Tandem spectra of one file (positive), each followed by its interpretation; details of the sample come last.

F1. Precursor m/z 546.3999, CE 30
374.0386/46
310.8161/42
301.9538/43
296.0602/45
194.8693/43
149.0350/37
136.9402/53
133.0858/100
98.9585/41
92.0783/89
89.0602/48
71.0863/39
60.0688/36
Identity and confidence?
Tentative composition C29H56NO8+. Some main peaks are unassigned, so the spectrum may be mixed. RT = 12.0 min

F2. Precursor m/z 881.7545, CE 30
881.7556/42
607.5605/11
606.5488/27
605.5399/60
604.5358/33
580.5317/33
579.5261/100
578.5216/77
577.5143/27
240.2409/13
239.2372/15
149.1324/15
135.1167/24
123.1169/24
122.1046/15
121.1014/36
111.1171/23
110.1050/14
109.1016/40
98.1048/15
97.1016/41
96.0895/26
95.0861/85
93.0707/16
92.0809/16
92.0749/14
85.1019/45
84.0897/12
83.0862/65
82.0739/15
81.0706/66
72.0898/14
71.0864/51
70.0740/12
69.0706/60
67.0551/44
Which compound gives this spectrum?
Composition C55H102NaO6+; not identified further. Another ion of the same compound would help confirm this. Confidence 0.97. RT = 11.9 min.
Annotated peaks: 67.0551 = C5H7+; 69.0706 = C5H9+; 71.0864 = C5H11+; 81.0706 = C6H9+; 83.0862 = C6H11+; 85.1019 = C6H13+; 93.0707 = C7H9+; 95.0861 = C7H11+; 97.1016 = C7H13+; 109.1016 = C8H13+; 111.1171 = C8H15+; 121.1014 = C9H13+; 123.1169 = C9H15+; 135.1167 = C10H15+; 149.1324 = C11H17+; 239.2372 = C16H31O+; 881.7556 = C55H102NaO6+ precursor

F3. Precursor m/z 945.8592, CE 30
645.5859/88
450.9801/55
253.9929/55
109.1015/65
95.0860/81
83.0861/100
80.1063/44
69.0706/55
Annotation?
Tentative composition C59H113N2O6+. Another ion of the same compound would help confirm this. Confidence 0.66. RT = 12.1 min.
Annotated peaks: 69.0706 = C5H9+; 83.0861 = C6H11+; 95.0860 = C7H11+; 109.1015 = C8H13+; 645.5859 = C42H77O4+

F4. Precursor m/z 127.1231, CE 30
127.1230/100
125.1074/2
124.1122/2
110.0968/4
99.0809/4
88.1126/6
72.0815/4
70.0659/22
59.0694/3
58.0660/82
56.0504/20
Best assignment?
Likely formula C7H14N2 ([M+H]+, ion C7H15N2+). Confidence 0.71. RT = 12.0 min.
Annotated peaks: 56.0504 = C3H6N+ (C4H9N lost); 58.0660 = C3H8N+ (C4H7N lost); 70.0659 = C4H8N+ (C3H7N lost); 72.0815 = C4H10N+ (C3H5N lost); 88.1126 = C5H14N+ (C2HN lost); 110.0968 = C7H12N+ (NH3 lost); 127.1230 = C7H15N2+ precursor

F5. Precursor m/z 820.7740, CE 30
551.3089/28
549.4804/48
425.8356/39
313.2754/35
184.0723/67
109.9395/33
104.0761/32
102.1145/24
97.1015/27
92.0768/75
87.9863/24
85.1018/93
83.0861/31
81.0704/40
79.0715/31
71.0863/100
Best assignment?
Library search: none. No formula scored well. Fragments with one fitting formula: 97.1015 C7H13+, 85.1018 C6H13+, 83.0861 C6H11+, 81.0704 C6H9+, 71.0863 C5H11+. RT = 11.9 min

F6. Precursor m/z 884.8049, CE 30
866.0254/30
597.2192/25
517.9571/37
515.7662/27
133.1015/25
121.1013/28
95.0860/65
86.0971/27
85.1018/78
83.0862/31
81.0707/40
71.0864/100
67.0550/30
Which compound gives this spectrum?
Tentative composition C57H106NO5+. This scan alone may not settle the call. Confidence 0.73. RT = 11.9 min.
Annotated peaks: 67.0550 = C5H7+; 71.0864 = C5H11+; 81.0707 = C6H9+; 83.0862 = C6H11+; 85.1018 = C6H13+; 95.0860 = C7H11+; 121.1013 = C9H13+; 133.1015 = C10H13+

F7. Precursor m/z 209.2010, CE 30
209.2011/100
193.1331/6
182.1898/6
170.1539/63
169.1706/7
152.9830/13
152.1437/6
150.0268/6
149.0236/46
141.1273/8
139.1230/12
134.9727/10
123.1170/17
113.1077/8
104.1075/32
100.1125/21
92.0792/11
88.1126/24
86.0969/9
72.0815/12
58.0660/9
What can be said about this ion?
Tentative composition C13H25N2+. This spectrum alone may not be enough to confirm it. RT = 11.9 min

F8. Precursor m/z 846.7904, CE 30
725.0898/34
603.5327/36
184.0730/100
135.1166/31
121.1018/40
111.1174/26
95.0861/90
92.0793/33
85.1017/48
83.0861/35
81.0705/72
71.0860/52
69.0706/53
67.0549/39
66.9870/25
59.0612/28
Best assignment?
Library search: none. No formula scored well. Fragments with one fitting formula: 121.1018 C9H13+, 111.1174 C8H15+, 95.0861 C7H11+, 85.1017 C6H13+, 83.0861 C6H11+, 81.0705 C6H9+, 71.0860 C5H11+, 69.0706 C5H9+, 67.0549 C5H7+. RT = 12.0 min

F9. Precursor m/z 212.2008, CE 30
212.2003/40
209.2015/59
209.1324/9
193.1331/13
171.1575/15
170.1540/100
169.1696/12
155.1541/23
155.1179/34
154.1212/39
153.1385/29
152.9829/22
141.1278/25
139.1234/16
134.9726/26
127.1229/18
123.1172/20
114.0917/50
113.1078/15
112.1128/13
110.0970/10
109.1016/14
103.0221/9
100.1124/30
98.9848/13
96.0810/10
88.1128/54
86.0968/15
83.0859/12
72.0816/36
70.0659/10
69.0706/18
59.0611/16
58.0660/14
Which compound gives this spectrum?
Likely formula C13H25NO ([M+H]+, ion C13H26NO+). Confidence 0.81. RT = 12.0 min.
Annotated peaks: 58.0660 = C3H8N+; 69.0706 = C5H9+; 70.0659 = C4H8N+; 72.0816 = C4H10N+; 83.0859 = C6H11+; 86.0968 = C5H12N+; 88.1128 = C5H14N+; 96.0810 = C6H10N+; 100.1124 = C6H14N+; 109.1016 = C8H13+; 110.0970 = C7H12N+; 112.1128 = C7H14N+; 114.0917 = C6H12NO+ (C7H14 lost); 123.1172 = C9H15+ (C4H11NO lost); 141.1278 = C9H17O+ (C4H9N lost); 170.1540 = C10H20NO+ (C3H6 lost); 212.2003 = C13H26NO+ precursor

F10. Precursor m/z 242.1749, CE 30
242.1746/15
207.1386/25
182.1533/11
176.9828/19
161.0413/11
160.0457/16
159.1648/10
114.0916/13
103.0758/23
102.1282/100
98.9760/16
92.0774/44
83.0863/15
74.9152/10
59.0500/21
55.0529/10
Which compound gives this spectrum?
Tentative composition C13H24NO3+. This scan alone may not settle the call. Confidence 0.82. RT = 12.0 min.
Annotated peaks: 59.0500 = C3H7O+; 83.0863 = C6H11+; 102.1282 = C6H16N+; 103.0758 = C5H11O2+; 114.0916 = C6H12NO+; 207.1386 = C13H19O2+ (H2O + NH3 lost); 242.1746 = C13H24NO3+ precursor

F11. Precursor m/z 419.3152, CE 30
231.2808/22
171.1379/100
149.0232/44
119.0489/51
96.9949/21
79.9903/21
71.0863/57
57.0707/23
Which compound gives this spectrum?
Likely formula C26H42O4 ([M+H]+, ion C26H43O4+). Confidence 0.80. RT = 12.0 min.
Annotated peaks: 57.0707 = C4H9+; 71.0863 = C5H11+; 79.9903 = C4O2+•; 119.0489 = C8H7O+; 149.0232 = C8H5O3+; 171.1379 = C10H19O2+
Ranked candidates for C26H42O4 [M+H]+: Diisononyl phthalate, CC(C)CCCCCCOC(=O)c1ccccc1C(=O)OCCCCCCC(C)C (0.25); Octyl decyl phthalate, CCCCCCCCCCOC(=O)c1ccccc1C(=O)OCCCCCCCC (0.14); Maxacalcitol, C=C1C(=CC=C2CCCC3(C)C2CCC3C(C)OCCC(C)(C)O)CC(O)CC1O (0.11); Dinonyl phthalate, CCCCCCCCCOC(=O)c1ccccc1C(=O)OCCCCCCCCC (0.07); Bis(3,5,5-trimethylhexyl) phthalate, CC(CCOC(=O)c1ccccc1C(=O)OCCC(C)CC(C)(C)C)CC(C)(C)C (0.03); other (0.40)

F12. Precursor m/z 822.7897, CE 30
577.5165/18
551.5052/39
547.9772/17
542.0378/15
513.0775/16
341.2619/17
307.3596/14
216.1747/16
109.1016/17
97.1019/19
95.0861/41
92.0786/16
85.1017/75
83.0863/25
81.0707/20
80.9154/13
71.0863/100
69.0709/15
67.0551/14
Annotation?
Tentative composition C52H104NO5+. RT = 12.0 min.
Annotated peaks: 67.0551 = C5H7+; 69.0709 = C5H9+; 71.0863 = C5H11+; 81.0707 = C6H9+; 83.0863 = C6H11+; 85.1017 = C6H13+; 95.0861 = C7H11+; 97.1019 = C7H13+; 109.1016 = C8H13+; 216.1747 = C15H22N+; 551.5052 = C35H67O4+

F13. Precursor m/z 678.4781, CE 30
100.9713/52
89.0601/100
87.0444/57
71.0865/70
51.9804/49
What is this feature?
Likely formula C35H64O11 ([M+NH4]+, ion C35H68NO11+). Confidence 0.81. RT = 12.0 min.
Annotated peaks: 71.0865 = C5H11+; 87.0444 = C4H7O2+; 89.0601 = C4H9O2+
Ranked candidates for C35H64O11 [M+NH4]+: CCCCCCCCCc1ccc(OCCOCCOCCOCCOCCOCCOCCOCCOCCOCCO)cc1 (0.48); CCCCCCCCCc1ccccc1OCCOCCOCCOCCOCCOCCOCCOCCOCCOCCO (0.04); other (0.48)

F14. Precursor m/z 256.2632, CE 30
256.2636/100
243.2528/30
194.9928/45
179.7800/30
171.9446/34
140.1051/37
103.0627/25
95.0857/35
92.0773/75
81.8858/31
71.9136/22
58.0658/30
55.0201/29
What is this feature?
Tentative composition C16H34NO+. This scan alone may not settle the call. Some main peaks are unassigned, so the spectrum may be mixed. RT = 11.9 min

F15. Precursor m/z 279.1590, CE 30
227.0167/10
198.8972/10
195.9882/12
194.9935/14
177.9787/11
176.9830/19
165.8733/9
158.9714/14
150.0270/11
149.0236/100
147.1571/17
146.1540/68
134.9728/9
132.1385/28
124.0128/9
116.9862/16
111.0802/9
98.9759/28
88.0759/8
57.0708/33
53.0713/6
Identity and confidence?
[M+H]+ of C16H22O4; a weak lead is Dibutyl phthalate, CCCCOC(=O)c1ccccc1C(=O)OCCCC or something close to it. Some main peaks are unassigned, so the spectrum may be mixed. RT = 12.0 min

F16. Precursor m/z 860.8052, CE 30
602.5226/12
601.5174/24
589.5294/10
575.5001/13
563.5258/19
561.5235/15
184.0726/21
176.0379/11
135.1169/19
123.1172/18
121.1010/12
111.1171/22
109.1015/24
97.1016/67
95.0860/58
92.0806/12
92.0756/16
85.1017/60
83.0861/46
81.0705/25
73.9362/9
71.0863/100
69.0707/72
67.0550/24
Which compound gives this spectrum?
Likely formula C55H102O5 ([M+NH4]+, ion C55H106NO5+). Confidence 0.78. RT = 12.0 min.
Annotated peaks: 67.0550 = C5H7+; 69.0707 = C5H9+; 71.0863 = C5H11+; 81.0705 = C6H9+; 83.0861 = C6H11+; 85.1017 = C6H13+; 95.0860 = C7H11+; 97.1016 = C7H13+; 109.1015 = C8H13+; 111.1171 = C8H15+; 121.1010 = C9H13+; 123.1172 = C9H15+; 135.1169 = C10H15+

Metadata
Source: Homo sapiens
MS platform: Thermo Q Exactive Orbitrap
Sample metadata: material: cultured cells; genotype: IFITM3 overexpression; strain: THP1; group: THP1 Oe-IFITM3; chromatography: Reversed phase; ACQUITY UPLC HSS T3 (150 x 2.1mm,1.8um)
Dataset: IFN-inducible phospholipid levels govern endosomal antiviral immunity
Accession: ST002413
